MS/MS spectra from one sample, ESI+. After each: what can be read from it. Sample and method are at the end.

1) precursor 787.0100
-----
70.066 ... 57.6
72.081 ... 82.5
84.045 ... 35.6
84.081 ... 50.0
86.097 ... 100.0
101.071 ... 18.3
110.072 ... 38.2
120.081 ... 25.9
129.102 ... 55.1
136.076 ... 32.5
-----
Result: Small ions: 136.076 C8H10NO+, 129.102 C6H13N2O+, 120.081 C8H10N+, 110.072 C5H8N3+, 101.071 C4H9N2O+, 86.097 C5H12N+, 84.081 C5H10N+, 84.045 C4H6NO+, 72.081 C4H10N+, 70.066 C4H8N+. Possible markers: 136.076 (tyrosine immonium), 120.081 (phenylalanine immonium), 110.072 (histidine immonium). No formula scored well. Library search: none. It comes off at 239 s.

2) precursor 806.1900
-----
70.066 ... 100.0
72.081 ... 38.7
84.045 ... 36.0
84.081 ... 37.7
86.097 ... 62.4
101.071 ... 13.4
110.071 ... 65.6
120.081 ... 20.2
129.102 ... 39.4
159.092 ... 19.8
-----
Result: Small ions: 159.092 C10H11N2+, 129.102 C6H13N2O+, 120.081 C8H10N+, 110.071 C5H8N3+, 101.071 C4H9N2O+, 86.097 C5H12N+, 84.081 C5H10N+, 84.045 C4H6NO+, 72.081 C4H10N+, 70.066 C4H8N+. Possible markers: 159.092 (tryptophan immonium), 120.081 (phenylalanine immonium), 110.071 (histidine immonium). No formula scored well. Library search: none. It comes off at 241 s.

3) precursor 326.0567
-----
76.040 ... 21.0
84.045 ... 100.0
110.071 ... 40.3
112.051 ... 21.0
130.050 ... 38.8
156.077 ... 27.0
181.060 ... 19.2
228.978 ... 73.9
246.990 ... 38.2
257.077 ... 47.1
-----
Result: Small ions: 156.077 C6H10N3O2+, 112.051 C4H6N3O+, 110.071 C5H8N3+, 84.045 C4H6NO+, 76.040 C2H6NO2+. Possible markers: 110.071 (histidine immonium), 84.045 (glutamate or glutamine fragment). No formula scored well. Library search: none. It comes off at 21 s.

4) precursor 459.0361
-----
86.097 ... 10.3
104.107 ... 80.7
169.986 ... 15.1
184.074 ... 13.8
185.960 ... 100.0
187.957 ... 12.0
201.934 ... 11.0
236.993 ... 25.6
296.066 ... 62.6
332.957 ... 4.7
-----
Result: Small ions: 104.107 C5H14NO+, 86.097 C5H12N+. Possible markers: 104.107 (choline). No formula scored well. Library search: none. It comes off at 16 s.

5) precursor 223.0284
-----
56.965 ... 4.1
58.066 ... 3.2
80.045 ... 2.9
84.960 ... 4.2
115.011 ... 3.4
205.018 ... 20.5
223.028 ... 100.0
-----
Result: Precursor loses H2O to 205.018. Ranked ion formulas (unconfirmed): C8H7N4O2S+ 0.09. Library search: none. It comes off at 157 s.

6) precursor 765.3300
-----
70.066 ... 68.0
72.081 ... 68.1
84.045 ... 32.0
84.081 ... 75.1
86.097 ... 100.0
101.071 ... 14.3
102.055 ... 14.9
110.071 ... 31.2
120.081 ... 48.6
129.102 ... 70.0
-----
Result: Small ions: 129.102 C6H13N2O+, 120.081 C8H10N+, 110.071 C5H8N3+, 102.055 C4H8NO2+, 101.071 C4H9N2O+, 86.097 C5H12N+, 84.081 C5H10N+, 84.045 C4H6NO+, 72.081 C4H10N+, 70.066 C4H8N+. Possible markers: 120.081 (phenylalanine immonium), 110.071 (histidine immonium), 86.097 (leucine or isoleucine immonium). No formula scored well. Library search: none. It comes off at 226 s.

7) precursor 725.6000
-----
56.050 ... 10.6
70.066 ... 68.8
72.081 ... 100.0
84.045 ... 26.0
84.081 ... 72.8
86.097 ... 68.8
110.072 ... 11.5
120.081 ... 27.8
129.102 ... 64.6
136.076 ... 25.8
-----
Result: Small ions: 136.076 C8H10NO+, 129.102 C6H13N2O+, 120.081 C8H10N+, 110.072 C5H8N3+, 86.097 C5H12N+, 84.081 C5H10N+, 84.045 C4H6NO+, 72.081 C4H10N+, 70.066 C4H8N+, 56.050 C3H6N+. Possible markers: 136.076 (tyrosine immonium), 120.081 (phenylalanine immonium), 86.097 (leucine or isoleucine immonium). No formula scored well. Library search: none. It comes off at 239 s.

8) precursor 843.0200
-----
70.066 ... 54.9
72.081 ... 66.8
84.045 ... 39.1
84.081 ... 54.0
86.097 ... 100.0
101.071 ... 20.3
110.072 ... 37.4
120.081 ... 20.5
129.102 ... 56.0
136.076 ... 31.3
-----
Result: Small ions: 136.076 C8H10NO+, 129.102 C6H13N2O+, 120.081 C8H10N+, 110.072 C5H8N3+, 101.071 C4H9N2O+, 86.097 C5H12N+, 84.081 C5H10N+, 84.045 C4H6NO+, 72.081 C4H10N+, 70.066 C4H8N+. Possible markers: 136.076 (tyrosine immonium), 120.081 (phenylalanine immonium), 110.072 (histidine immonium). No formula scored well. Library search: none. It comes off at 237 s.

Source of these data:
Organism: Mus musculus
Mass spectrometer: Q Exactive
Sample: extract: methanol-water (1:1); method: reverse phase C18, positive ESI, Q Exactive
Dataset: ABX 3D Mouse Plates 1-16
